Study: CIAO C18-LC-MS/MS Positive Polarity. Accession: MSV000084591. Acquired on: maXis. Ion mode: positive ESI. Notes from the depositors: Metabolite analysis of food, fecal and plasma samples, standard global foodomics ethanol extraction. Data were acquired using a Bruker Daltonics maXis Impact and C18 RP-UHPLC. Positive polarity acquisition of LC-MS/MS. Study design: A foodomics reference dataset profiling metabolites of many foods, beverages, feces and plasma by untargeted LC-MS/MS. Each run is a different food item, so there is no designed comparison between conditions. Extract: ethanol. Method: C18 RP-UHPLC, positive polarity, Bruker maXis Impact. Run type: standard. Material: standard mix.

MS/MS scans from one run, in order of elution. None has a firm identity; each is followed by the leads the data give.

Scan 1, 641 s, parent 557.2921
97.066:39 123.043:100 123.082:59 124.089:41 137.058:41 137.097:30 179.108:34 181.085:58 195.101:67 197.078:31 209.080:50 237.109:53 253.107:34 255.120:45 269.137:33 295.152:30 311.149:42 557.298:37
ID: Small ions: 97.066 C6H9O+. No confident formula. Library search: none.

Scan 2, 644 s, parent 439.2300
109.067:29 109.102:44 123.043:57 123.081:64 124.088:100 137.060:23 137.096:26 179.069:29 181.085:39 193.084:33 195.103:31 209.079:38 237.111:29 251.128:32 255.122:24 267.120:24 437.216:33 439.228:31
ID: Small ions: 109.102 C8H13+. No confident formula. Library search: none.

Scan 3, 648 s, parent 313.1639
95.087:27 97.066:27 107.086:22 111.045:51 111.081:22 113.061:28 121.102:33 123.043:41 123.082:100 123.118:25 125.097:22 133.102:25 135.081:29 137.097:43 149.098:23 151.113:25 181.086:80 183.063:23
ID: Small ions: 151.113 C10H15O+, 125.097 C8H13O+, 121.102 C9H13+, 113.061 C6H9O2+, 111.081 C7H11O+, 107.086 C8H11+. No confident formula. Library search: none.

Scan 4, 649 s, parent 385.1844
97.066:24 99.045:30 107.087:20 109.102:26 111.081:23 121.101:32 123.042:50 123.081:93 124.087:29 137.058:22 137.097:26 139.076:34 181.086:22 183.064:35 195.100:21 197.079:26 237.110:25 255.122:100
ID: Small ions: 121.101 C9H13+, 111.081 C7H11O+, 109.102 C8H13+, 99.045 C5H7O2+. No confident formula. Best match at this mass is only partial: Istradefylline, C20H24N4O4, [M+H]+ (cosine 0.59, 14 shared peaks).

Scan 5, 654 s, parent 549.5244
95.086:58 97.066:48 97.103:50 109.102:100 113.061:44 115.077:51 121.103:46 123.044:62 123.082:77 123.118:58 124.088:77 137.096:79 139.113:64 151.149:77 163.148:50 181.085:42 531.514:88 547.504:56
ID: Precursor loses H2O to 531.514. Small ions: 163.148 C12H19+, 151.149 C11H19+, 139.113 C9H15O+, 95.086 C7H11+. No confident formula. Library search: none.

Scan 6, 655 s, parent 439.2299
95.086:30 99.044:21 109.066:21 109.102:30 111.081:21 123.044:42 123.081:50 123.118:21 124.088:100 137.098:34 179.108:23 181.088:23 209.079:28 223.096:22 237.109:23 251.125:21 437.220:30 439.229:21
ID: Small ions: 111.081 C7H11O+, 109.102 C8H13+, 109.066 C7H9O+, 95.086 C7H11+. No confident formula. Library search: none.

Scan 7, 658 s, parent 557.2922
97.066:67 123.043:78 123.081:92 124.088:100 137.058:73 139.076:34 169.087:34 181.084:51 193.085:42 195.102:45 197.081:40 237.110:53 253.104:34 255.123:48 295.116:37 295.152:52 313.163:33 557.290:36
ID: Small ions: 139.076 C8H11O2+. Ranked ion formulas (unconfirmed): C26H46NaO11+ 0.11. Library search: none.

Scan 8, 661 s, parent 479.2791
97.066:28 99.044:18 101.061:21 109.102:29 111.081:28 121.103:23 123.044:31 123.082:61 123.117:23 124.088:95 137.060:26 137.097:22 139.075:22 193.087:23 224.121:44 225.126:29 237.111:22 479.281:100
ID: Small ions: 123.117 C9H15+, 111.081 C7H11O+, 109.102 C8H13+, 97.066 C6H9O+. No confident formula. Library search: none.

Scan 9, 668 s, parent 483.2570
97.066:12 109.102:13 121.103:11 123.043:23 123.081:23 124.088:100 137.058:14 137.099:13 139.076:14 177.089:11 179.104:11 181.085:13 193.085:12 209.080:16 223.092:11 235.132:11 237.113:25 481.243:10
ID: Small ions: 109.102 C8H13+, 97.066 C6H9O+. No confident formula. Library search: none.

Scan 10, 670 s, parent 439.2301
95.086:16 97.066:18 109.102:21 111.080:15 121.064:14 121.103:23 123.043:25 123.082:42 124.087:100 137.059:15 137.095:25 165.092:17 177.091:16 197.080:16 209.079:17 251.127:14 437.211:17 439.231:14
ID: Small ions: 165.092 C10H13O2+, 109.102 C8H13+, 97.066 C6H9O+, 95.086 C7H11+. No confident formula. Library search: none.

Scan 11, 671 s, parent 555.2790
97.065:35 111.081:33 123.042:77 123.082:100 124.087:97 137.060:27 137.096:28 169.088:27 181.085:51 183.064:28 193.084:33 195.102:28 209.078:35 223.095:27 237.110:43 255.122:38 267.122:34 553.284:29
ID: Small ions: 111.081 C7H11O+, 97.065 C6H9O+. No confident formula. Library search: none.

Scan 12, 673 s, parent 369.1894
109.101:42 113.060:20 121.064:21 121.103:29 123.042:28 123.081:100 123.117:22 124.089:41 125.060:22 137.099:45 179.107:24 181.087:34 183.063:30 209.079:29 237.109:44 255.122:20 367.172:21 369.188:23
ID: Tentative composition C17H30NaO7+. Another ion of the same compound would help confirm this. (p = 0.67)

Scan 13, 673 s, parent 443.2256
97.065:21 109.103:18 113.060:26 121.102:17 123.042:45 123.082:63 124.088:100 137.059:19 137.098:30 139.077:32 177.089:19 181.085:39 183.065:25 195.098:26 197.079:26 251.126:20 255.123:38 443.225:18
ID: Tentative composition C20H36NaO9+. A better scan would help confirm this. (p = 0.62)

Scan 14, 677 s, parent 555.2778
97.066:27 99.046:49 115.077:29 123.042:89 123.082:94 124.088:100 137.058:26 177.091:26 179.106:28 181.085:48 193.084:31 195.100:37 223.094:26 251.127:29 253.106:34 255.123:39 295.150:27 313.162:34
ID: Small ions: 97.066 C6H9O+. No confident formula. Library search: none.

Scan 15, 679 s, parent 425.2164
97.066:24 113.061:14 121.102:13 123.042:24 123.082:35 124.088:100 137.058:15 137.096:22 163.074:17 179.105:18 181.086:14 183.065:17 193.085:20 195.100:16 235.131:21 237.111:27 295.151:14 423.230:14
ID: Ion C20H34NaO8+, likely [M+Na]+ of C20H34O8; structure open. A better scan would help confirm this. (p = 0.75)
